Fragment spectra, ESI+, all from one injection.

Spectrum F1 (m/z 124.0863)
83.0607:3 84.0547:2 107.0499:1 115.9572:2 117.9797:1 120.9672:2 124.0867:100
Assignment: Tentative composition C6H10N3+. RT = 476 s

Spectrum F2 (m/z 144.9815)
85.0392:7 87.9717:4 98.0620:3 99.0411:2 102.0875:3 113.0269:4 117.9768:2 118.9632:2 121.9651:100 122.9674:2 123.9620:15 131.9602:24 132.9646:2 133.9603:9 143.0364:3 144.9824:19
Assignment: Likely inorganic or metal-containing ion. Estimated probability 0.80. RT = 539 s

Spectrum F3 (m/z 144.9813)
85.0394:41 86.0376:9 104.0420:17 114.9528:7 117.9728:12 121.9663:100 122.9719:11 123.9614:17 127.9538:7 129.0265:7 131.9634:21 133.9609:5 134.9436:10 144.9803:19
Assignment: Likely inorganic or metal-containing ion. Estimated probability 0.80. RT = 507 s

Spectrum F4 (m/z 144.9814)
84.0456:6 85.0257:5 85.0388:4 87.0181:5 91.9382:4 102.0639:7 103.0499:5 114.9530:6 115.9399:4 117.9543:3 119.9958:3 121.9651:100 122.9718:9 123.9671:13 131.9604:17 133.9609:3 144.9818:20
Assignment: Likely inorganic or metal-containing ion. Estimated probability 0.80. RT = 509 s

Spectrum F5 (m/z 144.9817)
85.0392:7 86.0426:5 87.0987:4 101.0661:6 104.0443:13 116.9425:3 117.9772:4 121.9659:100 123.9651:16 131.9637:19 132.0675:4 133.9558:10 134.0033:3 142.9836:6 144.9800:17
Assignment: Tentative composition C2H7ClO3P+. This scan alone may not settle the call. Some main peaks are unassigned, so the spectrum may be mixed. RT = 507 s

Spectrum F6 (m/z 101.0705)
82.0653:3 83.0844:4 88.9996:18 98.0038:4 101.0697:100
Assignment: Tentative composition C4H9N2O+. This scan alone may not settle the call. RT = 534 s

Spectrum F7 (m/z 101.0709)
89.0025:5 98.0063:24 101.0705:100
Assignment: Tentative composition C4H9N2O+. This scan alone may not settle the call. RT = 535 s

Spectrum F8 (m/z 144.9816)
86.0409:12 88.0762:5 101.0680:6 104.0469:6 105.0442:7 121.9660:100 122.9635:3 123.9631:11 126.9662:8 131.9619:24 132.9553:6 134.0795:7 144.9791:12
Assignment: Likely inorganic or metal-containing ion. Estimated probability 0.80. RT = 506 s

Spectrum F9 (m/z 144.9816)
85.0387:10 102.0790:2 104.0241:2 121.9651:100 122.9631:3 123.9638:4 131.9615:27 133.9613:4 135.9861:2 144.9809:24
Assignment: Likely inorganic or metal-containing ion. Estimated probability 0.80. RT = 539 s

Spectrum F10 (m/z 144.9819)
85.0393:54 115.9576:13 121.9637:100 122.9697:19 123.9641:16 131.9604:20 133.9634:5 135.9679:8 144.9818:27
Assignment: Likely inorganic or metal-containing ion. Estimated probability 0.80. RT = 497 s

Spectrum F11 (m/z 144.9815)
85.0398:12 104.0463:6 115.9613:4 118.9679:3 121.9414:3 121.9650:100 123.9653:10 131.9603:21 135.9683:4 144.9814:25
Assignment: Tentative composition C2H7ClO3P+. This scan alone may not settle the call. Some main peaks are unassigned, so the spectrum may be mixed. RT = 540 s

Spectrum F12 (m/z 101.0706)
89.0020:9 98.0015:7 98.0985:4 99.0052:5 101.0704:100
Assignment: Tentative composition C4H9N2O+. RT = 537 s

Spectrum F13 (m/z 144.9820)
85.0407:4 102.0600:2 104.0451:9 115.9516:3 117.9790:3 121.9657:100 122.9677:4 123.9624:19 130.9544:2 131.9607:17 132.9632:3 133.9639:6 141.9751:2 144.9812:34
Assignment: Likely inorganic or metal-containing ion. Estimated probability 0.80. RT = 540 s

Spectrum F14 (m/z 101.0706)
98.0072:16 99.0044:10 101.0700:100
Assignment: Tentative composition C4H9N2O+. This scan alone may not settle the call. RT = 536 s

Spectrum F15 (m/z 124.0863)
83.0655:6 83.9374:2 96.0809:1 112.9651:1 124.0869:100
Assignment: The ion is C6H10N3+. This scan alone may not settle the call. RT = 482 s

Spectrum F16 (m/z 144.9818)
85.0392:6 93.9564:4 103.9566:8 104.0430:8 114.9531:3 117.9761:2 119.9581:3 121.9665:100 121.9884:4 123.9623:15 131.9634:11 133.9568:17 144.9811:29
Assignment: Likely inorganic or metal-containing ion. Estimated probability 0.80. RT = 525 s

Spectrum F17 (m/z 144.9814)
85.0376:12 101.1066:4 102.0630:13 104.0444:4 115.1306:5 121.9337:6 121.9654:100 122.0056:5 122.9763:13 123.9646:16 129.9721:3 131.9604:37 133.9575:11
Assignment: Likely inorganic or metal-containing ion. Estimated probability 0.80. RT = 513 s

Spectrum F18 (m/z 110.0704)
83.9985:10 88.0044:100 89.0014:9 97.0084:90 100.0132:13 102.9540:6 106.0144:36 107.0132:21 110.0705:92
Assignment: Tentative composition C5H8N3+. This scan alone may not settle the call. Some main peaks are unassigned, so the spectrum may be mixed. RT = 524 s

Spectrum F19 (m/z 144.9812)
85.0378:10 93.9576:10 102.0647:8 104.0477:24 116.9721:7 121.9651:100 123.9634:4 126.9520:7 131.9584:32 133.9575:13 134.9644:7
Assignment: Likely inorganic or metal-containing ion. Estimated probability 0.80. RT = 505 s

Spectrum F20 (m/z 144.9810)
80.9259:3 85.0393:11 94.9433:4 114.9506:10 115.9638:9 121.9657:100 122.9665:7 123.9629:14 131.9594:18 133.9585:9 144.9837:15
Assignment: Likely inorganic or metal-containing ion. Estimated probability 0.80. RT = 508 s

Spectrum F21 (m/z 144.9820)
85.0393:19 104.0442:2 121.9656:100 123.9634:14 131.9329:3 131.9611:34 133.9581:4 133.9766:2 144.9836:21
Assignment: Likely inorganic or metal-containing ion. Estimated probability 0.80. RT = 545 s

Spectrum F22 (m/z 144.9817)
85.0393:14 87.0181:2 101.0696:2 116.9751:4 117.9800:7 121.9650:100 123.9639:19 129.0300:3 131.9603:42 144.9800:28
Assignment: Likely inorganic or metal-containing ion. Estimated probability 0.80. RT = 544 s

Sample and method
Study organism: Homo sapiens
MS platform: maXis
Strain: Parabacteroides sp. D13
Method: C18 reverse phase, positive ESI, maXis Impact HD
Medium: tryptic soy broth
Setting: anaerobic
Material: culture supernatant
Extract: SPE, 100% methanol elution
Project: HMP cultures full set
Tags: bacteria, cultures, gut
